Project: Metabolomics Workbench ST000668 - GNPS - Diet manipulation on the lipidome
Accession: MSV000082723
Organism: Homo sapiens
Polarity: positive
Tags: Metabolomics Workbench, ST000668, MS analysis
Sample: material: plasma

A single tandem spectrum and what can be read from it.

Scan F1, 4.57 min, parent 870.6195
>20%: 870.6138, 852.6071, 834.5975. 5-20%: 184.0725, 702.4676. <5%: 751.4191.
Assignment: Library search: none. No formula scored well. Neutral losses: H2O to 852.6071, 2 H2O to 834.5975.
